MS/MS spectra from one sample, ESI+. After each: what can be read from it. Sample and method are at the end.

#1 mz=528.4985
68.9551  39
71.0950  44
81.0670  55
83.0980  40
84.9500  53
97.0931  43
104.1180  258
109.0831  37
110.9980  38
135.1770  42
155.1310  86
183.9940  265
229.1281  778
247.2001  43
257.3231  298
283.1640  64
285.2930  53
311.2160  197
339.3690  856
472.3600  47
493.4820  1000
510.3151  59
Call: Best ion formula, uncertain: C32H66NO4+. RT 24.0 min.

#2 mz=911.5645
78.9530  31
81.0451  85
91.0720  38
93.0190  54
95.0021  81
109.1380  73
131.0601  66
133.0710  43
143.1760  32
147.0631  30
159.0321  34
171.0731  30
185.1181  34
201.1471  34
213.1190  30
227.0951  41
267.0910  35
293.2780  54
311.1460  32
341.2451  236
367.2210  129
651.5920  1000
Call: A weak lead: PI 40:6, C49H83O13P, [M+H]+. A better scan would help confirm this. (p = 0.69). RT 24.0 min.

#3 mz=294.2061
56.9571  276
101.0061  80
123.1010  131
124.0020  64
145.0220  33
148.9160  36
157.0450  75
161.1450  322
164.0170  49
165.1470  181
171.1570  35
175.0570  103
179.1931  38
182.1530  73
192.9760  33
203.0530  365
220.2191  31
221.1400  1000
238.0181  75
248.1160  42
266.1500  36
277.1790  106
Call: Composition C17H28NO3+; not identified further. RT 24.0 min.

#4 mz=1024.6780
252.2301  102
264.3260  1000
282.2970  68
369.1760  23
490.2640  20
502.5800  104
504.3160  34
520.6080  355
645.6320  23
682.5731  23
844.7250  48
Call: Best ion formula, uncertain: C52H98NO18+. A better scan would help confirm this. Much of the strong signal is not assigned to this ion. RT 24.0 min.

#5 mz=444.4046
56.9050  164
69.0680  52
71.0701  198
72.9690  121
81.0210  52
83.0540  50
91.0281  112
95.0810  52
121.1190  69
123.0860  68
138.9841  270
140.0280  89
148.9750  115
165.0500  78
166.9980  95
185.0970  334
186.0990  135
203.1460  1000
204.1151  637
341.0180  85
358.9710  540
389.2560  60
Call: Composition C26H54NO4+; not identified further. A better scan would help confirm this. Much of the strong signal is not assigned to this ion. RT 24.0 min.

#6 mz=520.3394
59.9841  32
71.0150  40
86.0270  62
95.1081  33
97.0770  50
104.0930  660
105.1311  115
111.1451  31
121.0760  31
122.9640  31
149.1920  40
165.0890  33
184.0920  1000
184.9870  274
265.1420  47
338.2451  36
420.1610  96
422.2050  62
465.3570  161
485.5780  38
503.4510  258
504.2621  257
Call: Composition C26H51NO7P+; not identified further. A better scan would help confirm this. Much of the strong signal is not assigned to this ion. RT 24.0 min.

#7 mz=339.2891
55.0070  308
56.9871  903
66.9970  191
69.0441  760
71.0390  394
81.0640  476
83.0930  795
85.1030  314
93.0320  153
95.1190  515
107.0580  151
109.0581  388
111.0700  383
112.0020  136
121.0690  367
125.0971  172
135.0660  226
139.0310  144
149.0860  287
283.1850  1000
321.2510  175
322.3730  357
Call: No annotation. RT 24.0 min.

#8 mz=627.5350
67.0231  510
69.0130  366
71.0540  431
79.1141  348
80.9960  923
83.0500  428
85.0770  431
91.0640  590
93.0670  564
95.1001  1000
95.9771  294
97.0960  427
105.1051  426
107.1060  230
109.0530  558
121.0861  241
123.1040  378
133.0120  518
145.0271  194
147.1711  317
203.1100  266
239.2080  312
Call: Best ion formula, uncertain: C41H71O4+. Much of the strong signal is not assigned to this ion. RT 24.0 min.

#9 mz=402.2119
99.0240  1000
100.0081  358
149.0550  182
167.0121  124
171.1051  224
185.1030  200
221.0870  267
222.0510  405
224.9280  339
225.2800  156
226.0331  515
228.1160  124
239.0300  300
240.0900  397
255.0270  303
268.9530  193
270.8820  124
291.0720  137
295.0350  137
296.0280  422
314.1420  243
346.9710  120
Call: Likely siloxane background ion. A better scan would help confirm this. (p = 0.93). RT 24.0 min.

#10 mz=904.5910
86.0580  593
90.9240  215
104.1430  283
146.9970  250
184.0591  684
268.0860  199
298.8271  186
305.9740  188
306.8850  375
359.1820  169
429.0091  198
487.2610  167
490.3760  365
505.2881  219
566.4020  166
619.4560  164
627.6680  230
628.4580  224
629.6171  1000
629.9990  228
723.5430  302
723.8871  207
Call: Best ion formula, uncertain: C47H87NO13P+. A better scan would help confirm this. RT 24.0 min.

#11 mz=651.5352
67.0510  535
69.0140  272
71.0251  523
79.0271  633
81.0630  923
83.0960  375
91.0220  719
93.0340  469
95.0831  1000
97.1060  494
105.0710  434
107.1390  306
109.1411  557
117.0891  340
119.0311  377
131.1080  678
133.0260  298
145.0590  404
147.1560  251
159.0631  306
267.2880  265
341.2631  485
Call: Best ion formula, uncertain: C43H71O4+. A better scan would help confirm this. RT 24.0 min.

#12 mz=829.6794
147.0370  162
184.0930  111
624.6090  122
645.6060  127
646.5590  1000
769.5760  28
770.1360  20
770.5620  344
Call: Best ion formula, uncertain: C47H94N2O7P+. A better scan would help confirm this. RT 24.0 min.

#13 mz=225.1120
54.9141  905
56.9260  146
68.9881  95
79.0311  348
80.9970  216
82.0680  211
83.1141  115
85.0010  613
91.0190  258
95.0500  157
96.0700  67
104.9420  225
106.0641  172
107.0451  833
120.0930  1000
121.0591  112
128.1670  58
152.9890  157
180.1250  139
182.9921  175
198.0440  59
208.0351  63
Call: Best ion formula, uncertain: C12H17O4+. Much of the strong signal is not assigned to this ion. RT 24.0 min.

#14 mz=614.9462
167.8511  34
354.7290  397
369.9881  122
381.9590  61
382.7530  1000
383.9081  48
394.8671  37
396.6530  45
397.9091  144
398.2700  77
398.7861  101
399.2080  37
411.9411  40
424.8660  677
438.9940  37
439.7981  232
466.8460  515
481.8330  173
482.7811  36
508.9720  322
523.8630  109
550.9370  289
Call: Likely inorganic or metal-containing ion. (p = 0.65). RT 24.0 min.

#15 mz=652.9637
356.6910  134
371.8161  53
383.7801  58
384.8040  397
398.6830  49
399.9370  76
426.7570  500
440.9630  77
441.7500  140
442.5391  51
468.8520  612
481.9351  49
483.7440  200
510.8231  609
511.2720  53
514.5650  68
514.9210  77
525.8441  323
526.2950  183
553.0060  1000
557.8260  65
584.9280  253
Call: Likely inorganic or metal-containing ion. (p = 0.65). RT 24.0 min.

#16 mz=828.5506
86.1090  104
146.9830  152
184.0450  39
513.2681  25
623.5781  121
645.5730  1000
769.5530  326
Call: Ion C46H80NNaO8P+, likely [M+Na]+ of C46H80NO8P; structure open. Likely class: Glycerophospholipids. A better scan would help confirm this. (p = 0.88). RT 24.0 min.

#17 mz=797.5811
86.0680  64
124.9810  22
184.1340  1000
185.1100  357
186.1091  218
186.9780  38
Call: Best ion formula, uncertain: C44H82N2O8P+. RT 24.0 min.

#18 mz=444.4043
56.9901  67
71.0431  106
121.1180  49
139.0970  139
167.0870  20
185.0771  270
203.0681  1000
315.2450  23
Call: Composition C26H54NO4+; not identified further. A better scan would help confirm this. Much of the strong signal is not assigned to this ion. RT 24.0 min.

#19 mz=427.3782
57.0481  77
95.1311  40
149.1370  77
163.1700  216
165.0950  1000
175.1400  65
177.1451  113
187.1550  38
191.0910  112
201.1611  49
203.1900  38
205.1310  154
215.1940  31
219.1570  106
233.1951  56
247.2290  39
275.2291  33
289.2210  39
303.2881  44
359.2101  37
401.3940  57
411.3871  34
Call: Composition C26H51O4+; not identified further. A better scan would help confirm this. Much of the strong signal is not assigned to this ion. RT 24.0 min.

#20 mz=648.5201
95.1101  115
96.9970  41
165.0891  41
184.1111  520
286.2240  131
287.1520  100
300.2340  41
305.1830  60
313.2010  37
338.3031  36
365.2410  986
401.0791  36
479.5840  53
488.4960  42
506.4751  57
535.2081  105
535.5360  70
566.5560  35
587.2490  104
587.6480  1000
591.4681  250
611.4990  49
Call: Best ion formula, uncertain: C39H70NO6+. Another ion of the same compound would help confirm this. RT 24.0 min.

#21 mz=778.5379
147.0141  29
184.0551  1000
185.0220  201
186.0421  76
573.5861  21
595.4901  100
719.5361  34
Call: Composition C44H77NO8P+; not identified further. A better scan would help confirm this. Much of the strong signal is not assigned to this ion. RT 24.0 min.

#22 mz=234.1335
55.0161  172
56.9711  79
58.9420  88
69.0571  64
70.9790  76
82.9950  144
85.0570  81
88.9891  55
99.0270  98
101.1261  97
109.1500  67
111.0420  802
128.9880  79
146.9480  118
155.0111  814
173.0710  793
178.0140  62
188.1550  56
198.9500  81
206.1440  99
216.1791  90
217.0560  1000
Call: Best ion formula, uncertain: C10H20NO5+. A better scan would help confirm this. Much of the strong signal is not assigned to this ion. RT 24.0 min.

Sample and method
Organism or sample type: Homo sapiens
Instrument: Orbitrap Eclipse
Study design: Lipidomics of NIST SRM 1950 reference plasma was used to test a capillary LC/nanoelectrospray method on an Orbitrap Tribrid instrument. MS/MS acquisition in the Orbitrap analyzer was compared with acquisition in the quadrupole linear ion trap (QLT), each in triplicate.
Method: MS/MS in quadrupole linear ion trap
Material: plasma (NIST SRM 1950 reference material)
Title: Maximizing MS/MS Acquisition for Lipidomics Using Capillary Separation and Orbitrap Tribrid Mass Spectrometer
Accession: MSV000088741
